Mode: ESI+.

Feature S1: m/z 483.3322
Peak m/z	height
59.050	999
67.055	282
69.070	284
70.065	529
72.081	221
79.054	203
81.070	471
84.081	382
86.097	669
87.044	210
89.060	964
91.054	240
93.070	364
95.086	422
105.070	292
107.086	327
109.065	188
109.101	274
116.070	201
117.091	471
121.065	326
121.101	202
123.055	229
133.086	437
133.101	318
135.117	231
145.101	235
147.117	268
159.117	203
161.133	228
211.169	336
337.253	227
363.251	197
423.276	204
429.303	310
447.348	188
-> By mass alone: 161.133 C12H17+, 159.117 C12H15+, 147.117 C11H15+, 145.101 C11H13+, 135.117 C10H15+, 133.101 C10H13+, 133.086 C6H13O3+, 123.055 C6H7N2O+, 121.065 C8H9O+, 116.070 C5H10NO2+, 109.101 C8H13+, 107.086 C8H11+, 105.070 C8H9+, 95.086 C7H11+, 93.070 C7H9+, 91.054 C7H7+, 89.060 C4H9O2+, 87.044 C4H7O2+, 86.097 C5H12N+, 84.081 C5H10N+, 81.070 C6H9+, 79.054 C6H7+, 72.081 C4H10N+, 70.065 C4H8N+, 69.070 C5H9+, 67.055 C5H7+, 59.050 C3H7O+. Observed at 4.7 min.

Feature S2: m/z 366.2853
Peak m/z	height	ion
55.055	41	C4H7+
57.034	999	C3H5O+
59.050	296	C3H7O+
67.055	105	C5H7+
69.070	59	C5H9+
70.065	75
71.049	36
79.055	32
81.070	132	C6H9+
84.081	73
85.065	65	C5H9O+
86.096	88
93.070	74	C7H9+
95.086	117	C7H11+
97.065	40	C6H9O+
99.080	204	C6H11O+
101.096	38
107.086	74	C8H11+
109.101	177	C8H13+
110.072	46
110.104	93
111.080	50	C7H11O+
115.075	124	C6H11O2+
117.091	66	C6H13O2+
119.085	33
121.101	43
133.102	32
149.133	91	C11H17+
150.136	62
157.122	368	C9H17O2+
168.146	31
189.164	32
247.167	95
307.152	52
307.187	304
349.260	59
-> Likely formula C18H36O6 ([M+NH4]+, ion C18H40NO6+). (p = 0.87). Observed at 4.8 min.
Possible structures for C18H36O6 [M+NH4]+ (probability): 1,5,9,13,17,21-hexaoxacyclotetracosane, C1COCCCOCCCOCCCOCCCOCCCOC1: 0.08; CC1COC(C)COC(C)COC(C)COC(C)COC(C)CO1: 0.06; C=CCOCC(C)OCC(C)OCC(C)OCC(C)OCC(C)O: 0.04; none of these: 0.82

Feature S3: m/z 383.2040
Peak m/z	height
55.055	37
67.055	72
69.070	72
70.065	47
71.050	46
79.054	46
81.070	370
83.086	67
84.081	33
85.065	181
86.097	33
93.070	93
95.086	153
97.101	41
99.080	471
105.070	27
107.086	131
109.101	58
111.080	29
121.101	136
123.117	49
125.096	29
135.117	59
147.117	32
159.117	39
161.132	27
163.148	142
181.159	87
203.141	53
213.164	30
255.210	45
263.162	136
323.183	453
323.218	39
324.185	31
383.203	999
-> Neutral losses: C2H4O2 to 323.183, C6H12O6 to 203.141. By mass alone: 163.148 C12H19+, 161.132 C12H17+, 159.117 C12H15+, 147.117 C11H15+, 135.117 C10H15+, 125.096 C8H13O+, 123.117 C9H15+, 111.080 C7H11O+, 109.101 C8H13+, 107.086 C8H11+, 105.070 C8H9+, 99.080 C6H11O+, 97.101 C7H13+, 95.086 C7H11+, 93.070 C7H9+, 86.097 C5H12N+, 85.065 C5H9O+, 84.081 C5H10N+, 83.086 C6H11+, 81.070 C6H9+, 79.054 C6H7+, 71.050 C4H7O+, 70.065 C4H8N+, 69.070 C5H9+, 67.055 C5H7+, 55.055 C4H7+. Observed at 4.7 min.

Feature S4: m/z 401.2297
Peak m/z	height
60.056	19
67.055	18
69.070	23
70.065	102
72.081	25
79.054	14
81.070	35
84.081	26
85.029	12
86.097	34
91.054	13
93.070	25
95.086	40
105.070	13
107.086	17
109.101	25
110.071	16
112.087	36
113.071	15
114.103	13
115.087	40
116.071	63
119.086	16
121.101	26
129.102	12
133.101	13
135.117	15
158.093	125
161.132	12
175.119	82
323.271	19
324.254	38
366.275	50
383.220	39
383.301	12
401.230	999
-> Neutral losses: H2O to 383.220. By mass alone: 161.132 C12H17+, 158.093 C6H12N3O2+, 135.117 C10H15+, 133.101 C10H13+, 129.102 C6H13N2O+, 119.086 C9H11+, 116.071 C5H10NO2+, 115.087 C5H11N2O+, 114.103 C5H12N3+, 113.071 C5H9N2O+, 112.087 C5H10N3+, 110.071 C5H8N3+, 109.101 C8H13+, 107.086 C8H11+, 105.070 C8H9+, 95.086 C7H11+, 93.070 C7H9+, 91.054 C7H7+, 86.097 C5H12N+, 85.029 C4H5O2+, 84.081 C5H10N+, 81.070 C6H9+, 79.054 C6H7+, 72.081 C4H10N+, 70.065 C4H8N+, 69.070 C5H9+, 67.055 C5H7+. Tentative formulas, best first: C20H29N6O3+ (86% of fragment height). Observed at 4.8 min.

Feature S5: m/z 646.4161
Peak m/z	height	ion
67.055	138	C5H7+
70.065	110
72.081	83
73.029	319	C3H5O2+
73.065	102	C4H9O+
79.054	153	C6H7+
80.055	90
81.034	154	C5H5O+
81.070	221	C6H9+
83.049	117	C5H7O+
86.096	177
87.044	279	C4H7O2+
89.060	999	C4H9O2+
91.054	114	C7H7+
93.070	86	C7H9+
95.049	89	C6H7O+
95.086	173	C7H11+
102.068	87
105.070	130	C8H9+
107.086	87	C8H11+
109.101	120	C8H13+
119.086	100	C9H11+
131.086	90	C10H11+
133.086	635	C6H13O3+
133.101	93	C10H13+
141.018	94	C6H5O4+
145.101	79	C11H13+
147.117	77	C11H15+
159.117	83	C12H15+
171.138	117	C10H19O2+
177.112	164	C8H17O4+
202.216	114	C12H28NO+
381.315	413
399.326	256
417.338	87	C27H45O3+
447.347	129	C28H47O4+ loss of C5H13NO7
-> Likely formula C33H56O11 ([M+NH4]+, ion C33H60NO11+). (p = 0.89). Observed at 4.7 min.

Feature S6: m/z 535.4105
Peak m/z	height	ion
67.055	77	C5H7+
70.065	165	C4H8N+
72.081	74	C4H10N+
73.029	118	C3H5O2+
79.054	94	C6H7+
81.070	139	C6H9+
84.081	139	C5H10N+
85.029	81	C4H5O2+
86.096	448	C5H12N+
87.044	103	C4H7O2+
89.060	403
93.070	98	C7H9+
95.086	150	C7H11+
105.070	77	C8H9+
107.085	116	C8H11+
109.101	95	C8H13+
119.085	114	C9H11+
121.101	125
128.107	243	C7H14NO+
133.086	193
133.101	75	C10H13+
145.133	999	C7H17N2O+
147.117	85	C11H15+
157.101	121	C12H13+
162.112	103	C7H16NO3+
202.216	78	C12H28NO+
209.133	87	C16H17+
213.164	80	C16H21+
217.122	116	C14H17O2+
227.176	165	C12H23N2O2+
281.171	103
319.241	122
337.253	218
481.379	779	C31H49N2O2+ loss of 3 H2O
482.382	118
499.391	229	C31H51N2O3+ loss of 2 H2O
-> Likely formula C31H54N2O5 ([M+H]+, ion C31H55N2O5+). (p = 0.80). Observed at 4.7 min.

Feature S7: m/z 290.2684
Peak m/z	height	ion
57.034	18
57.070	24	C4H9+
69.070	18
70.065	47	C4H8N+
81.070	24	C6H9+
88.076	107	C4H10NO+
95.085	26	C7H11+ loss of C9H25NO3
102.091	75	C5H12NO+ loss of C11H24O2
135.117	19
153.127	55	C10H17O+ loss of C6H19NO2
228.232	487	C14H30NO+ loss of C2H6O2
229.236	29
272.258	36	C16H34NO2+ loss of H2O
290.268	999	C16H36NO3+ precursor
-> Likely 2-[decyl-[2-(2-hydroxyethoxy)ethyl]amino]ethanol, CCCCCCCCCCN(CCO)CCOCCO or a close isomer (C16H35NO3, [M+H]+). (p = 0.73). Observed at 4.7 min.
Possible structures for C16H35NO3 [M+H]+ (probability): 2-[decyl-[2-(2-hydroxyethoxy)ethyl]amino]ethanol, CCCCCCCCCCN(CCO)CCOCCO: 0.73; none of these: 0.27

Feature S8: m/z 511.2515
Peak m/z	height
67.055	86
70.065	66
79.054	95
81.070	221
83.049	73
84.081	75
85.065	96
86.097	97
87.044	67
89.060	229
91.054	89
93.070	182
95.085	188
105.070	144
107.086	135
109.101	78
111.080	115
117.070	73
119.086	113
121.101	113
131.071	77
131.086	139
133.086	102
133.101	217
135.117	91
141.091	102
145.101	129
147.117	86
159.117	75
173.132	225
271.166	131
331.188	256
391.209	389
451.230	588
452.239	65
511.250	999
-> Neutral losses: C2H4O2 to 451.230, C6H12O6 to 331.188. By mass alone: 173.132 C13H17+, 159.117 C12H15+, 147.117 C11H15+, 145.101 C11H13+, 141.091 C8H13O2+, 135.117 C10H15+, 133.101 C10H13+, 133.086 C6H13O3+, 131.086 C10H11+, 131.071 C6H11O3+, 119.086 C9H11+, 117.070 C9H9+, 111.080 C7H11O+, 109.101 C8H13+, 107.086 C8H11+, 105.070 C8H9+, 95.085 C7H11+, 93.070 C7H9+, 91.054 C7H7+, 89.060 C4H9O2+, 87.044 C4H7O2+, 86.097 C5H12N+, 85.065 C5H9O+, 84.081 C5H10N+, 83.049 C5H7O+, 81.070 C6H9+, 79.054 C6H7+, 70.065 C4H8N+, 67.055 C5H7+. Tentative formulas, best first: C21H39N2O12+ (100% of fragment height). Observed at 4.7 min.

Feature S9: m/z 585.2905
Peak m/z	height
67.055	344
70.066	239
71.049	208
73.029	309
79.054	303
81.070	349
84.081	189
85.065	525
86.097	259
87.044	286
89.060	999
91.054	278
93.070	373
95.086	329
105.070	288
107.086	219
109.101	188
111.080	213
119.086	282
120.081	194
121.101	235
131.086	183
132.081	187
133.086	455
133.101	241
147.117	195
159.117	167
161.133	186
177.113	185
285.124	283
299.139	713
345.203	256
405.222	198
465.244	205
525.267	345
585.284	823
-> By mass alone: 161.133 C12H17+, 159.117 C12H15+, 147.117 C11H15+, 133.101 C10H13+, 133.086 C6H13O3+, 132.081 C9H10N+, 131.086 C10H11+, 120.081 C8H10N+, 119.086 C9H11+, 111.080 C7H11O+, 109.101 C8H13+, 107.086 C8H11+, 105.070 C8H9+, 95.086 C7H11+, 93.070 C7H9+, 91.054 C7H7+, 89.060 C4H9O2+, 87.044 C4H7O2+, 86.097 C5H12N+, 85.065 C5H9O+, 84.081 C5H10N+, 81.070 C6H9+, 79.054 C6H7+, 73.029 C3H5O2+, 71.049 C4H7O+, 70.066 C4H8N+, 67.055 C5H7+. Observed at 4.7 min.

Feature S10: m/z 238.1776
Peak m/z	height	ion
55.055	151	C4H7+ loss of C8H18NNaO2
56.965	241
67.055	232	C5H7+ loss of C7H18NNaO2
69.070	181	C5H9+ loss of C7H16NNaO2
70.065	337	C4H8N+ loss of C8H17NaO2
79.055	119	C6H7+ loss of C6H18NNaO2
81.070	275	C6H9+ loss of C6H16NNaO2
83.086	100	C6H11+ loss of C6H14NNaO2
84.081	146	C5H10N+ loss of C7H15NaO2
86.097	126	C5H12N+ loss of C7H13NaO2
89.060	999
91.054	134	C7H7+ loss of C5H18NNaO2
93.070	262	C7H9+ loss of C5H16NNaO2
95.049	167	C6H7O+ loss of C6H18NNaO
95.086	246	C7H11+ loss of C5H14NNaO2
105.033	88
105.070	137	C8H9+ loss of C4H16NNaO2
107.085	168	C8H11+ loss of C4H14NNaO2
109.101	163	C8H13+ loss of C4H12NNaO2
119.086	156	C9H11+ loss of C3H14NNaO2
121.101	125
131.085	88
133.086	323
133.101	129	C10H13+ loss of C2H12NNaO2
135.117	127	C10H15+ loss of C2H10NNaO2
159.117	110
161.133	99	C12H17+ loss of H8NNaO2
185.102	203
194.106	123
197.101	132
198.001	174
208.112	92
216.012	185
217.117	286
226.123	185
238.178	926	C12H25NNaO2+ precursor
-> Best ion formula, uncertain: C12H25NNaO2+. This ion alone may not settle the call. (p = 0.74). Observed at 4.8 min.

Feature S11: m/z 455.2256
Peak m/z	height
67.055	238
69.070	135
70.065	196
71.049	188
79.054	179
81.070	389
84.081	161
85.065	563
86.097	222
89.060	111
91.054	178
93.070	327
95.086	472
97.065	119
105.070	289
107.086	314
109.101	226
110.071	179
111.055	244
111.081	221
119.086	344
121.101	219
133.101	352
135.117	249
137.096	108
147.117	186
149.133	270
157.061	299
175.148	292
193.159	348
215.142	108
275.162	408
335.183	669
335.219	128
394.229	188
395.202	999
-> Neutral losses: C6H12O6 to 275.162. By mass alone: 157.061 C6H9N2O3+, 149.133 C11H17+, 147.117 C11H15+, 137.096 C9H13O+, 135.117 C10H15+, 133.101 C10H13+, 119.086 C9H11+, 111.081 C7H11O+, 111.055 C5H7N2O+, 110.071 C5H8N3+, 109.101 C8H13+, 107.086 C8H11+, 105.070 C8H9+, 97.065 C6H9O+, 95.086 C7H11+, 93.070 C7H9+, 91.054 C7H7+, 89.060 C4H9O2+, 86.097 C5H12N+, 85.065 C5H9O+, 84.081 C5H10N+, 81.070 C6H9+, 79.054 C6H7+, 71.049 C4H7O+, 70.065 C4H8N+, 69.070 C5H9+, 67.055 C5H7+. Observed at 4.8 min.

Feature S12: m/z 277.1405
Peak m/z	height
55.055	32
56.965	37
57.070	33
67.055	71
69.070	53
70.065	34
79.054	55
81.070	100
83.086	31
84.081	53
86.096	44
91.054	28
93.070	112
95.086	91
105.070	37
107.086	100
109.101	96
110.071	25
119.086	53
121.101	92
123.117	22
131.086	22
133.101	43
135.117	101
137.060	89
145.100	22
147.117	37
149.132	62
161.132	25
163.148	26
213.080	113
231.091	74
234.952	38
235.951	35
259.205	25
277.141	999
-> By mass alone: 163.148 C12H19+, 161.132 C12H17+, 149.132 C11H17+, 147.117 C11H15+, 135.117 C10H15+, 133.101 C10H13+, 123.117 C9H15+, 119.086 C9H11+, 110.071 C5H8N3+, 109.101 C8H13+, 107.086 C8H11+, 105.070 C8H9+, 95.086 C7H11+, 93.070 C7H9+, 91.054 C7H7+, 86.096 C5H12N+, 84.081 C5H10N+, 83.086 C6H11+, 81.070 C6H9+, 79.054 C6H7+, 70.065 C4H8N+, 69.070 C5H9+, 67.055 C5H7+, 57.070 C4H9+, 55.055 C4H7+. Observed at 4.7 min.

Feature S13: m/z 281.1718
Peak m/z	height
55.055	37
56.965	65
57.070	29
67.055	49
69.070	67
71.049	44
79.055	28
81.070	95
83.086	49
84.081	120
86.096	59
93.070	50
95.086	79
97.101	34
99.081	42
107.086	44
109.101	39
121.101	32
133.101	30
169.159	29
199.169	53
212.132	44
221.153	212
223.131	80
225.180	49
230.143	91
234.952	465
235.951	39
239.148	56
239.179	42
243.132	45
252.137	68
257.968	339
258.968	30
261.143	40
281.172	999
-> By mass alone: 169.159 C11H21O+, 109.101 C8H13+, 99.081 C6H11O+, 97.101 C7H13+, 95.086 C7H11+, 86.096 C5H12N+, 84.081 C5H10N+, 83.086 C6H11+, 81.070 C6H9+, 79.055 C6H7+, 71.049 C4H7O+, 69.070 C5H9+, 67.055 C5H7+, 57.070 C4H9+, 55.055 C4H7+. Observed at 4.8 min.

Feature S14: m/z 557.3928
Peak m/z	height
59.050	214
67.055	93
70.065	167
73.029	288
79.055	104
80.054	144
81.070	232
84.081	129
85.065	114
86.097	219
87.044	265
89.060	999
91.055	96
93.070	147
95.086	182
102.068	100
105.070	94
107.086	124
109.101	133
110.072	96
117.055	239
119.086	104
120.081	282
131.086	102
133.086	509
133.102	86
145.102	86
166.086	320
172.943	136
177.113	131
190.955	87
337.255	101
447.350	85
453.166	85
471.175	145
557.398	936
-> By mass alone: 145.102 C11H13+, 133.102 C10H13+, 133.086 C6H13O3+, 131.086 C10H11+, 120.081 C8H10N+, 119.086 C9H11+, 117.055 C5H9O3+, 109.101 C8H13+, 107.086 C8H11+, 105.070 C8H9+, 95.086 C7H11+, 93.070 C7H9+, 91.055 C7H7+, 89.060 C4H9O2+, 87.044 C4H7O2+, 86.097 C5H12N+, 85.065 C5H9O+, 84.081 C5H10N+, 81.070 C6H9+, 79.055 C6H7+, 73.029 C3H5O2+, 70.065 C4H8N+, 67.055 C5H7+, 59.050 C3H7O+. Observed at 4.7 min.

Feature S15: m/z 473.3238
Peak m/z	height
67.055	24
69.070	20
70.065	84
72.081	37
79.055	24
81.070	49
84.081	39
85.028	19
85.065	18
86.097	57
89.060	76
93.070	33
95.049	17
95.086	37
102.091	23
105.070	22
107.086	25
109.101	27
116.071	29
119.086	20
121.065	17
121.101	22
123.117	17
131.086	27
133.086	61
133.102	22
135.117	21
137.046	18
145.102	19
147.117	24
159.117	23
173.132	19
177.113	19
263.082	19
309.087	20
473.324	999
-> By mass alone: 173.132 C13H17+, 159.117 C12H15+, 147.117 C11H15+, 145.102 C11H13+, 137.046 C5H5N4O+, 135.117 C10H15+, 133.102 C10H13+, 133.086 C6H13O3+, 131.086 C10H11+, 123.117 C9H15+, 121.065 C8H9O+, 119.086 C9H11+, 116.071 C5H10NO2+, 109.101 C8H13+, 107.086 C8H11+, 105.070 C8H9+, 102.091 C5H12NO+, 95.086 C7H11+, 95.049 C6H7O+, 93.070 C7H9+, 89.060 C4H9O2+, 86.097 C5H12N+, 85.065 C5H9O+, 85.028 C4H5O2+, 84.081 C5H10N+, 81.070 C6H9+, 79.055 C6H7+, 72.081 C4H10N+, 70.065 C4H8N+, 69.070 C5H9+, 67.055 C5H7+. Tentative formulas, best first: C24H45N2O7+ (100% of fragment height). Observed at 4.8 min.

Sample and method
Organism or sample type: Homo sapiens
Acquired on: Q Exactive
Study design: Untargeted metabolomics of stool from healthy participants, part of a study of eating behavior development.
Extract: ethanol-water (9:1)
Material: stool
Clinical group: healthy
Method: C18 RP-UHPLC, Q Exactive, positive mode
Dataset: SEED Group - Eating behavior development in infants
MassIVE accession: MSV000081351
